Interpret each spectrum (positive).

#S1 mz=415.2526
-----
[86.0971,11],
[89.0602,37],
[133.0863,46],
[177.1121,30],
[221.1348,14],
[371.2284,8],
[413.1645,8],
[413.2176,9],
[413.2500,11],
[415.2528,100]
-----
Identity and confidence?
Low-mass fragments fit 89.0602 C4H9O2+, 86.0971 C5H12N+. Often a marker: 89.0602 (polyethylene glycol unit), 86.0971 (leucine or isoleucine immonium); isomers are possible. Retention time: 2.1 min.

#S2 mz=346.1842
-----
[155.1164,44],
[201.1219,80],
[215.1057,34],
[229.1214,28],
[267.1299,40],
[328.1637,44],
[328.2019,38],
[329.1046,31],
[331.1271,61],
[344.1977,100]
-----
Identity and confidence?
No confident match or formula. Retention time: 1.8 min.

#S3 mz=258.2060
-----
[222.1854,10] = C14H24NO+,
[229.0974,2],
[240.1958,39] = C14H26NO2+,
[241.1960,3],
[258.2066,100] = C14H28NO3+ precursor
-----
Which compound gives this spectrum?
C14H28NO3+; most likely C14H27NO3 as [M+H]+. No structure assigned. A better scan would help confirm this. Estimated probability 0.79. Retention time: 2.2 min.

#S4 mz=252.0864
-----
[120.0800,62] = C8H10N+,
[146.0623,12],
[147.1154,12],
[166.0504,15] = C8H8NO3+,
[175.1460,11],
[206.0798,100] = C11H12NO3+,
[207.0796,14],
[223.1684,14],
[235.1691,26],
[252.0870,14] = C12H14NO5+ precursor
-----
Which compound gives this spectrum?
C12H14NO5+; most likely C12H13NO5 as [M+H]+. No structure assigned. Estimated probability 0.82. Retention time: 2.1 min.
Chance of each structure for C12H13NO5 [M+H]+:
- n-carboxyacetyl-d-phenylalanine, O=C(O)CC(=O)NC(Cc1ccccc1)C(=O)O: 0.09
- 2-[(2-methoxy-2-oxoacetyl)amino]-3-phenylpropanoic acid, COC(=O)C(=O)NC(Cc1ccccc1)C(=O)O (in silico): 0.03
- something else: 0.88

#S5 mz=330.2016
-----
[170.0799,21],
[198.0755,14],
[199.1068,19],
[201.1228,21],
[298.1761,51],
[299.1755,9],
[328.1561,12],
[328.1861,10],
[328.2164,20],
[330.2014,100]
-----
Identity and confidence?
Neutral losses: CH4O to 298.1761. Formula candidates: C15H28N3O5+ (score 0.11, explains 59%). Retention time: 2.3 min.

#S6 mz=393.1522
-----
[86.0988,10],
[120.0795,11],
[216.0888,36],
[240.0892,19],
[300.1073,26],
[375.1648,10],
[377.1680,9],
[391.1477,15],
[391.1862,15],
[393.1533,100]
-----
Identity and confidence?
Composition C16H21N6O6+; not identified further. A better scan would help confirm this. Retention time: 1.9 min.

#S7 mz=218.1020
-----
[86.0972,9] = C5H12N+,
[128.0386,13],
[136.0784,9],
[137.0976,12],
[148.1145,12],
[169.0617,9],
[172.0973,100] = C8H14NO3+,
[173.1048,11],
[189.1070,11],
[195.1265,9]
-----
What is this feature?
C9H16NO5+; most likely C9H15NO5 as [M+H]+. No structure assigned. Estimated probability 0.77. Retention time: 1.9 min.

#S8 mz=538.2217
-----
[206.1177,18] = C12H16NO2+,
[222.1117,21] = C12H16NO3+,
[277.1904,19] = C16H25N2O2+,
[292.2056,10],
[294.2142,17],
[302.0699,8] = C12H16NO6S+,
[458.2651,100] = C25H36N3O5+,
[459.2697,27],
[536.2698,11],
[538.2212,52] = C25H36N3O8S+ precursor
-----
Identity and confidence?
C25H36N3O8S+; most likely C25H35N3O8S as [M+H]+. No structure assigned. Estimated probability 0.82. Retention time: 2.1 min.

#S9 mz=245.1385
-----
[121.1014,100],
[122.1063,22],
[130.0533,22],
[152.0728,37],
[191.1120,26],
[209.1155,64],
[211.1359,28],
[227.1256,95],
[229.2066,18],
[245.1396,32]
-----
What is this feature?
Ion formula probably C12H21O5+. Retention time: 2.2 min.

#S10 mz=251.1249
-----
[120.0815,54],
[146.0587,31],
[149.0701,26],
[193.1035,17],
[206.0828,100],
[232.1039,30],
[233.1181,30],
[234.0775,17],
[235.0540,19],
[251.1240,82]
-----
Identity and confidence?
Unknown. Retention time: 2.0 min.

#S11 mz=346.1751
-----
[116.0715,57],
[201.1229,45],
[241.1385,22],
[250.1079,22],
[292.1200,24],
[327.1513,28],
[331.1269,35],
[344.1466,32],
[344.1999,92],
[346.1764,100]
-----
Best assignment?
Low-mass fragments fit 116.0715 C5H10NO2+. Retention time: 1.9 min.

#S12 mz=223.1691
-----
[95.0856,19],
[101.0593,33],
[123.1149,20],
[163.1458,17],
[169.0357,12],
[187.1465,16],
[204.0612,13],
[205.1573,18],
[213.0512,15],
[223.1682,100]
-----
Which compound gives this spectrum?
Composition C14H23O2+; not identified further. Retention time: 2.1 min.

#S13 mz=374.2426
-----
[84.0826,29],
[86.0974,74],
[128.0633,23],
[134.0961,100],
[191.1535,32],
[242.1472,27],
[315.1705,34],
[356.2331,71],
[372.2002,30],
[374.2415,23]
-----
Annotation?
Neutral losses: H2O to 356.2331, C3H9N to 315.1705. Low-mass fragments fit 134.0961 C9H12N+, 86.0974 C5H12N+. Often a marker: 86.0974 (leucine or isoleucine immonium); isomers are possible. Formula candidates: C21H32N3O3+ (score 0.28, explains 53%). Retention time: 2.2 min.

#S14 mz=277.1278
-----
[87.0445,100] = C4H7O2+,
[88.0474,7],
[105.0548,35] = C4H9O3+,
[148.0681,5],
[173.0820,11] = C8H13O4+,
[191.0926,7] = C8H15O5+
-----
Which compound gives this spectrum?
C12H21O7+; most likely C12H20O7 as [M+H]+. No structure assigned. A better scan would help confirm this. Estimated probability 0.75. Retention time: 2.3 min.
Chance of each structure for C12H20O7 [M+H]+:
- 3R-[3R-(3R-Hydroxybutyryloxy)-butyryloxy)buteric acid, CC(O)CC(=O)OC(C)CC(=O)OC(C)CC(=O)O: 0.27
- something else: 0.73

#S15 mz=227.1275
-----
[85.0648,23] = C5H9O+,
[131.0854,19] = C10H11+,
[149.0962,29] = C10H13O+,
[163.1116,10] = C11H15O+,
[167.1059,17] = C10H15O2+,
[180.1013,38],
[191.1069,47] = C12H15O2+,
[208.0963,53],
[209.1167,76] = C12H17O3+,
[227.1277,100] = C12H19O4+ precursor
-----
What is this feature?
C12H19O4+; most likely C12H18O4 as [M+H]+. No structure assigned. Estimated probability 0.90. Retention time: 2.1 min.
Chance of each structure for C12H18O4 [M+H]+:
- 12-hydroxyjasmonic acid, O=C(O)CC1CCC(=O)C1CC=CCCO: 0.10
- something else: 0.90

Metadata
Species: Mus musculus
Instrument: maXis
Preparation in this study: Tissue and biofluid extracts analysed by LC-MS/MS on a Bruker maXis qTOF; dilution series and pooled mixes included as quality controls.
Material: cecum
Treatment: poly I:C, Streptococcus
Project: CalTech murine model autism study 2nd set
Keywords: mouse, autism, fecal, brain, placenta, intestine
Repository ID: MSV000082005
